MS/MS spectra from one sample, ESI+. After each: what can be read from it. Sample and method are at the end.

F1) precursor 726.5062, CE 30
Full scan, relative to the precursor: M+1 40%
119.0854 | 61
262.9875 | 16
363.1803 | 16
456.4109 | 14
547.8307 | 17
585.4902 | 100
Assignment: Best ion formula, uncertain: C40H73NO8P+. tR 9.3 min.

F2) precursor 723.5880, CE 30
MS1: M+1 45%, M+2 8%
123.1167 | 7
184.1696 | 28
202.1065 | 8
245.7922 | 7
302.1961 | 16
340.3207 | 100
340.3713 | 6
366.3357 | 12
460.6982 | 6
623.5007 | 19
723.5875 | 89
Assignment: Best ion formula, uncertain: C42H79N2O7+. Confidence 0.62. tR 9.2 min.
Peaks: 723.5875 C42H79N2O7+ precursor; 623.5007 C41H67O4+ loss of CH12N2O3; 366.3357 C23H44NO2+; 340.3207 C21H42NO2+; 302.1961 C15H28NO5+; 202.1065 C9H16NO4+; 184.1696 C11H22NO+; 123.1167 C9H15+

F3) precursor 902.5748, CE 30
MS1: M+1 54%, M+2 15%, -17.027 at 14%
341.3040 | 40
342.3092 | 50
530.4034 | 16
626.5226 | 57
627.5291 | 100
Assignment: Best ion formula, uncertain: C47H85NO13P+. A better scan would help confirm this. tR 9.2 min.

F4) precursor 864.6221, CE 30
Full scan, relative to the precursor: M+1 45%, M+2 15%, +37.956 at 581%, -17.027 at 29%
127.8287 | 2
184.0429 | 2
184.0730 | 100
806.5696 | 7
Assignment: Best ion formula, uncertain: C48H87N3O8P+. Another ion of the same compound would help confirm this. Confidence 0.69. tR 9.2 min.
Peaks: 806.5696 C46H81NO8P+ loss of C2H6N2; 184.0730 C5H15NO4P+

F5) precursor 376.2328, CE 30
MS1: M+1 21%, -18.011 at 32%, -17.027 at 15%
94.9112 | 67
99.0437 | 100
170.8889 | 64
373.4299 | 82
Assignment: Best ion formula, uncertain: C18H34NO7+. A better scan would help confirm this. Much of the strong signal is not assigned to this ion. tR 9.3 min.

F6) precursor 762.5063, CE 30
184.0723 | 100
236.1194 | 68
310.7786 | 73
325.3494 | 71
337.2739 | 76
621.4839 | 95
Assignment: Best ion formula, uncertain: C43H73NO8P+. Confidence 0.75. The spectrum may be mixed. tR 9.3 min.
Peaks: 337.2739 C21H37O3+; 184.0723 C5H15NO4P+

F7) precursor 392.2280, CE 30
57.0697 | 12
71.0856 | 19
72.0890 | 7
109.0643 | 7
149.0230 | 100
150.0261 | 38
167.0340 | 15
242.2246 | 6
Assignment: Best ion formula, uncertain: C18H34NO8+. The call may need more than this one scan. Confidence 0.72. The spectrum may be mixed. tR 9.2 min.
Peaks: 167.0340 C8H7O4+; 149.0230 C8H5O3+; 109.0643 C7H9O+; 71.0856 C5H11+; 57.0697 C4H9+

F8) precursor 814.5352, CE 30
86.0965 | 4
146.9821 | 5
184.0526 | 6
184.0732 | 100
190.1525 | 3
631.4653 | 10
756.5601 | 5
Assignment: Best ion formula, uncertain: C45H78NNaO8P+. Confidence 0.67. The spectrum may be mixed. tR 9.2 min.
Peaks: 631.4653 C33H69NaO7P+ loss of C12H9NO; 146.9821 C2H5NaO4P+; 86.0965 C5H12N+

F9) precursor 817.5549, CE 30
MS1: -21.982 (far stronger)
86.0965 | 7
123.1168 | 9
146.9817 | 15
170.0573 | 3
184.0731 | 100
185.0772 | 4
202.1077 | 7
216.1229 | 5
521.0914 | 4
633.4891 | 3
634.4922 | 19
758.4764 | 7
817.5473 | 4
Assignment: Best ion formula, uncertain: C45H80NNaO8P+. The selected precursor is its M+1 isotope peak. Confidence 0.82. tR 9.2 min.

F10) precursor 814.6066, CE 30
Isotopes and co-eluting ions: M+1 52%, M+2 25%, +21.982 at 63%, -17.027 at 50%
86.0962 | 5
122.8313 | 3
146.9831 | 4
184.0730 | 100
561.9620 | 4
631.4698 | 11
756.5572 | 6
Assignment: Best ion formula, uncertain: C44H85N3O8P+. Another ion of the same compound would help confirm this. Confidence 0.66. tR 9.2 min.
Peaks: 631.4698 C35H68O7P+ loss of C9H17N3O; 184.0730 C5H15NO4P+; 146.9831 C4H4O4P+; 86.0962 C5H12N+

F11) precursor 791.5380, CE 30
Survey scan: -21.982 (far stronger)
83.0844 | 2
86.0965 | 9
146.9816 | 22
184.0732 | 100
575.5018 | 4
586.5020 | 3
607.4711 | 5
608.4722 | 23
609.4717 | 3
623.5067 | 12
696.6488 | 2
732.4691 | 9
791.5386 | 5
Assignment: Best ion formula, uncertain: C43H78NNaO8P+. The selected precursor is its M+1 isotope peak. Confidence 0.82. tR 9.2 min.

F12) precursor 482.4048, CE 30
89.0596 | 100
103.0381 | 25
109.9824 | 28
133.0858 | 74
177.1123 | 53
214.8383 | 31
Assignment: Likely formula C25H52O7 ([M+NH4]+, ion C25H56NO7+). Confidence 0.89. The spectrum may be mixed. tR 9.2 min.
Structure candidates for C25H52O7 [M+NH4]+, most likely first: 0.20 CCCCCCCCCCCCCOCCOCCOCCOCCOCCOCCO; 0.80 other
Peaks: 103.0381 C4H7O3+

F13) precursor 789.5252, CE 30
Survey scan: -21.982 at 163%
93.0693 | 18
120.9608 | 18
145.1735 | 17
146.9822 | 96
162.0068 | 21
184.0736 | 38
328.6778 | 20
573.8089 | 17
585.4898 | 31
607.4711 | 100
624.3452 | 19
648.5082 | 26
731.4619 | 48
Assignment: Best ion formula, uncertain: C45H75NO8P+. The selected precursor is its M+1 isotope peak. Confidence 0.90. tR 9.2 min.

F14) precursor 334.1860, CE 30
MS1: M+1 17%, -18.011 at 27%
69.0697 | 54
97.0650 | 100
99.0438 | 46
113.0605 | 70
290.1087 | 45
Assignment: Ion formula C15H28NO7+; adduct and structure open. A better scan would help confirm this. Confidence 0.96. tR 9.2 min.
Peaks: 99.0438 C5H7O2+; 97.0650 C6H9O+; 69.0697 C5H9+

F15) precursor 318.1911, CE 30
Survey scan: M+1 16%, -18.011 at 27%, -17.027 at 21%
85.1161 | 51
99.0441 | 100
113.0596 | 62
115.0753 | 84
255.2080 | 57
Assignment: Best ion formula, uncertain: C15H28NO6+. Confidence 0.64. tR 9.2 min.
Peaks: 115.0753 C6H11O2+; 113.0596 C6H9O2+; 99.0441 C5H7O2+

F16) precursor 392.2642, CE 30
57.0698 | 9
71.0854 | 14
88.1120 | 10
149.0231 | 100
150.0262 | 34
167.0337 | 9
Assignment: Best ion formula, uncertain: C19H38NO7+. Another ion of the same compound would help confirm this. Confidence 0.72. The spectrum may be mixed. tR 9.2 min.
Peaks: 167.0337 C8H7O4+; 149.0231 C8H5O3+; 88.1120 C5H14N+; 71.0854 C5H11+; 57.0698 C4H9+

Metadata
Mass spectrometer: Thermo Orbitrap ID-X Tribrid
Run details: method: positive mode lipidomics, C18; run type: pooled QC; material: Worms; chromatography: Reversed phase; Thermo Accucore Vanquish C18+ UHPLC (100 x 2.1mm, 1.5um)
Study: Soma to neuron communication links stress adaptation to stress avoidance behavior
